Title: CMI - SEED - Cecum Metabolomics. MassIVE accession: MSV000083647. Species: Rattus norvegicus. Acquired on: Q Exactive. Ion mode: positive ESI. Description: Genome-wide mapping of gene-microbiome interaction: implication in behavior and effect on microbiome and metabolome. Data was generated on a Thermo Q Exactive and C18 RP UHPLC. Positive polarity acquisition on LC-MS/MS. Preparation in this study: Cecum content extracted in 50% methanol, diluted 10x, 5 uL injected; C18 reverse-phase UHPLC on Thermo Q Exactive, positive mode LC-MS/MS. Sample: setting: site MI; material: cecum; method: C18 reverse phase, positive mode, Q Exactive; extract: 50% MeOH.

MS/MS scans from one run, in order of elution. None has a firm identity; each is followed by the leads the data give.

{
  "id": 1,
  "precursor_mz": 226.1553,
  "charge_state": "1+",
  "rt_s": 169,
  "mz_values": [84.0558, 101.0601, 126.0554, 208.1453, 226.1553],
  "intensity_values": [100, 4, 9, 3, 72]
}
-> Tentative formulas, best first: C11H20N3O2+ (score 0.69, explains 68%). Assuming C11H20N3O2+: peaks explained: 126.0554 C6H8NO2+, 84.0558 C3H6N3+. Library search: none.

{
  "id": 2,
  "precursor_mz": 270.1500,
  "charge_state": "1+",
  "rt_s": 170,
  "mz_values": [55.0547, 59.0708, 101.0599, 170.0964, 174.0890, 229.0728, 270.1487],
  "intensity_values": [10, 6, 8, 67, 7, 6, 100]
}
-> C17H20NO2+; most likely C17H20NO2 as [M]+. No structure assigned.
Candidates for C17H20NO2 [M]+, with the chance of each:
- O=C(O)CCCC[n+]1ccc(Cc2ccccc2)cc1 (in silico), p=9%
- O=C(O)CCCC[n+]1cccc(Cc2ccccc2)c1 (in silico), p=8%
- not listed, p=83%
Peaks:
- 270.1487 C17H20NO2+ (precursor)
- 170.0964 C12H12N+
- 101.0599 C5H9O2+
- 55.0547 C4H7+

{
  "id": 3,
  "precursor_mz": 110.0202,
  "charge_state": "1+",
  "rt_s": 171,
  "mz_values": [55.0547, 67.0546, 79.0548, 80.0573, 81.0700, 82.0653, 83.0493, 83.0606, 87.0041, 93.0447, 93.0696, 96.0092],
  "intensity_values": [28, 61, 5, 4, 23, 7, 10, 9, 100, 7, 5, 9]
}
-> Likely magnesium adduct ion: MgC2H4N3O+. A better scan would help confirm this.

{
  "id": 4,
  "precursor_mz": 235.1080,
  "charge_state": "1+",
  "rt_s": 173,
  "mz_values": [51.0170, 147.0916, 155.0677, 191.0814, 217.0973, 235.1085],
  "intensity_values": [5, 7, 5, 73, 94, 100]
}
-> C12H15N2O3+; most likely C12H14N2O3 as [M+H]+. No structure assigned. A better scan would help confirm this.
Candidates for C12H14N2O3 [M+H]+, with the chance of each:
- 4-(2-hydroxyethyl)-6,7-dimethyl-1H-quinoxaline-2,3-dione, Cc1cc2[nH]c(=O)c(=O)n(CCO)c2cc1C, p=10%
- not listed, p=90%
Peaks:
- 235.1085 C12H15N2O3+ (precursor)
- 217.0973 C12H13N2O2+ (loss of H2O)
- 191.0814 C10H11N2O2+ (loss of C2H4O)
- 147.0916 C9H11N2+ (loss of C3H4O3)

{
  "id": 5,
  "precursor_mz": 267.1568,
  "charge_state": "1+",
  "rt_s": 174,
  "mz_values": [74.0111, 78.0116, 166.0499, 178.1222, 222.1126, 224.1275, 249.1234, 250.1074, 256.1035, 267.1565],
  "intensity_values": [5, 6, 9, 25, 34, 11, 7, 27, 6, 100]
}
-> Best ion formula, uncertain: C13H24NaO4+.

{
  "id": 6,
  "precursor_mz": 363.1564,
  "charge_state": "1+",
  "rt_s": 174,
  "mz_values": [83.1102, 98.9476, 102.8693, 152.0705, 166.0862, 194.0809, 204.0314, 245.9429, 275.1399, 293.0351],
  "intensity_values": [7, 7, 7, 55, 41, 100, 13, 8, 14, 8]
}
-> Best ion formula, uncertain: C18H23N2O6+.
Peaks:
- 275.1399 C15H19N2O3+ (loss of C3H4O3)
- 194.0809 C10H12NO3+
- 166.0862 C9H12NO2+
- 152.0705 C8H10NO2+

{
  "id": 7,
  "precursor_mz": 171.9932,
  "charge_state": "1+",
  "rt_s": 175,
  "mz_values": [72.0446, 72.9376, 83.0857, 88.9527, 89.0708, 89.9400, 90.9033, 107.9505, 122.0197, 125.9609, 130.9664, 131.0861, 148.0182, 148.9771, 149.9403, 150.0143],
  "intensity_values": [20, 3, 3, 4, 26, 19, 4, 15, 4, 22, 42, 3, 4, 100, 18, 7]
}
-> Reads as inorganic or metal-containing ion.

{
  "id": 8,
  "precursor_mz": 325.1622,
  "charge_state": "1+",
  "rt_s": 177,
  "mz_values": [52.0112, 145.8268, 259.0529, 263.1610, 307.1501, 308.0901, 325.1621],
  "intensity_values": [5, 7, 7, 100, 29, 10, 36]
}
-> Ion formula C15H26NaO6+; adduct and structure open. A better scan would help confirm this.
Peaks:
- 325.1621 C15H26NaO6+ (precursor)
- 263.1610 C14H24NaO3+ (loss of CH2O3)

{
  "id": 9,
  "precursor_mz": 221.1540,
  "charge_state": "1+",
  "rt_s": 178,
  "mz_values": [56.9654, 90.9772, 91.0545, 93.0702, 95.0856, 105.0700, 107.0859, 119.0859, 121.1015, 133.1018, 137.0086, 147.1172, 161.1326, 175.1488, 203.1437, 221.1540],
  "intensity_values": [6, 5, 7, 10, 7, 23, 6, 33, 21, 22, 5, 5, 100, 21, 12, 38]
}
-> C14H21O2+; most likely C14H20O2 as [M+H]+. No structure assigned.
Peaks:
- 221.1540 C14H21O2+ (precursor)
- 203.1437 C14H19O+ (loss of H2O)
- 175.1488 C13H19+ (loss of CH2O2)
- 161.1326 C12H17+ (loss of C2H4O2)
- 147.1172 C11H15+ (loss of C3H6O2)
- 133.1018 C10H13+ (loss of C4H8O2)
- 121.1015 C9H13+
- 119.0859 C9H11+
- 107.0859 C8H11+
- 105.0700 C8H9+
- 95.0856 C7H11+
- 93.0702 C7H9+
- 91.0545 C7H7+

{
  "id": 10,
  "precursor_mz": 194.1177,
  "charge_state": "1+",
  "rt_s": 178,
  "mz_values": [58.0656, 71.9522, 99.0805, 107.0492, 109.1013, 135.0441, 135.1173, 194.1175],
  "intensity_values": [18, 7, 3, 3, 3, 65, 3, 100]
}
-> [M]+ of C11H16NO2; best candidate, uncertain: (4-carboxyphenyl)methyl-trimethylazanium, C[N+](C)(C)Cc1ccc(C(=O)O)cc1.
Candidates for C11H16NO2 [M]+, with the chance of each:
- (4-carboxyphenyl)methyl-trimethylazanium, C[N+](C)(C)Cc1ccc(C(=O)O)cc1, p=56%
- (3-carboxyphenyl)methyl-trimethylazanium, C[N+](C)(C)Cc1cccc(C(=O)O)c1, p=6%
- not listed, p=38%
Peaks:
- 194.1175 C11H16NO2+ (precursor)
- 135.1173 C10H15+ (loss of CHNO2)
- 135.0441 C8H7O2+ (loss of C3H9N)
- 109.1013 C8H13+ (loss of C3H3NO2)
- 107.0492 C7H7O+ (loss of C4H9NO)
- 99.0805 C6H11O+ (loss of C5H5NO)
- 58.0656 C3H8N+

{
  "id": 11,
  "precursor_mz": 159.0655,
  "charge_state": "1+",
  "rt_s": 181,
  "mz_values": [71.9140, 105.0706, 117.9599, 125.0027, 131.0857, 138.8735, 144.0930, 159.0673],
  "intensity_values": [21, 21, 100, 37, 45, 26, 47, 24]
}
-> Reads as inorganic or metal-containing ion. A better scan would help confirm this.

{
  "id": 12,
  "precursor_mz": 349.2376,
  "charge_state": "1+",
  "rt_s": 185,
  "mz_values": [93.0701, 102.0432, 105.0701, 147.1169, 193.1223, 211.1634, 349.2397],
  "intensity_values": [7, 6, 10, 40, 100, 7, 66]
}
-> Tentative formulas, best first: C21H33O4+ (score 0.75, explains 81%). If right, neutral C21H32O4, [M+H]+. Assuming C21H33O4+: main product ions: 193.1223 C12H17O2+, 147.1169 C11H15+, 105.0701 C8H9+, 93.0701 C7H9+. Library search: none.

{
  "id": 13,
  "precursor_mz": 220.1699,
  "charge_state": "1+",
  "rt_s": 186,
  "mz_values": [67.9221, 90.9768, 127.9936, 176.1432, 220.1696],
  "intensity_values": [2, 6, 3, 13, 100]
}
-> C14H22NO+; most likely C14H21NO as [M+H]+. No structure assigned. A better scan would help confirm this.
Candidates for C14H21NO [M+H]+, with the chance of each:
- C=C1CC2C(=O)CCC3(CC)CCCN1C23, p=6%
- CC(=O)C1C2C(CN1C)C1CCC2C12CC2, p=4%
- not listed, p=90%
Peaks:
- 220.1696 C14H22NO+ (precursor)
- 176.1432 C12H18N+ (loss of C2H4O)

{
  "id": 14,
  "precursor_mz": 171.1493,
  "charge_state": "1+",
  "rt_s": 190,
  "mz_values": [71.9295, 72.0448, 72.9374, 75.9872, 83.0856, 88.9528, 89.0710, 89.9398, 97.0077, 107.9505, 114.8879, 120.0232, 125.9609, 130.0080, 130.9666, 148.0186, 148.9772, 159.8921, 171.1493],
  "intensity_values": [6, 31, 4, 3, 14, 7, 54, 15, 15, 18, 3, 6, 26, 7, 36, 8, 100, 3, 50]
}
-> Best ion formula, uncertain: C9H19N2O+. Much of the strong signal is not assigned to this ion.

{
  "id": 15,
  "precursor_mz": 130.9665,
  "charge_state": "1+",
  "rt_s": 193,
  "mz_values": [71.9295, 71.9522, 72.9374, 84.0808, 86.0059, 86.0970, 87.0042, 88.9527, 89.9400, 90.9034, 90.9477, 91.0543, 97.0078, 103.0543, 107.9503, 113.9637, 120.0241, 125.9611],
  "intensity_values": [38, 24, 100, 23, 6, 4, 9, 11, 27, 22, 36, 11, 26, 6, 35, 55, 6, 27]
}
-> Reads as inorganic or metal-containing ion.

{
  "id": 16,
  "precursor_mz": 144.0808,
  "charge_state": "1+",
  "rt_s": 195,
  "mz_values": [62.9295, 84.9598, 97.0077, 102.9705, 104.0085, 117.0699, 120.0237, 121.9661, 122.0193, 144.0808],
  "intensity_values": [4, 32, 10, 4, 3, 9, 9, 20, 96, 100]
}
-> Ion formula C10H10N+; adduct and structure open. Possibly formed in the source. Much of the strong signal is not assigned to this ion.

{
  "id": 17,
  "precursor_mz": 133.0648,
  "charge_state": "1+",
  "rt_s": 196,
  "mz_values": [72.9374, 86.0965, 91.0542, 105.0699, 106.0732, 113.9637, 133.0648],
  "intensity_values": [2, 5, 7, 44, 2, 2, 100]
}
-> Losses from the precursor: CO to 105.0699, C2H2O to 91.0542. Low-mass fragments fit 105.0699 C8H9+, 91.0542 C7H7+, 86.0965 C5H12N+. Commonly read as 91.0542 (benzyl or tropylium), though other structures fit. No confident formula. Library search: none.

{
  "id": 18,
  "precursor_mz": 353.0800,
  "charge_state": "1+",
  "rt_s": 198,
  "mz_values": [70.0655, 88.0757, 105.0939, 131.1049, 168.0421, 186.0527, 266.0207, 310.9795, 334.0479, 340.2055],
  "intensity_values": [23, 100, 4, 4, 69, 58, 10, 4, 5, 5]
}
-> Tentative formulas, best first: C15H17N2O6S+ (score 0.81, explains 69%). If right, neutral C15H16N2O6S, [M+H]+. Assuming C15H17N2O6S+: fragment formulas: 88.0757 C4H10NO+, 70.0655 C4H8N+. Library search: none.

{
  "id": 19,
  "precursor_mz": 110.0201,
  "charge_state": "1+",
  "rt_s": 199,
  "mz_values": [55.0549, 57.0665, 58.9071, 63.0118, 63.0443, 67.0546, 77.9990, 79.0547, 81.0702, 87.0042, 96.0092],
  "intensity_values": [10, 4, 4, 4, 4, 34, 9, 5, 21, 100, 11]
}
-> Likely magnesium adduct ion: MgC2H4N3O+. A better scan would help confirm this.
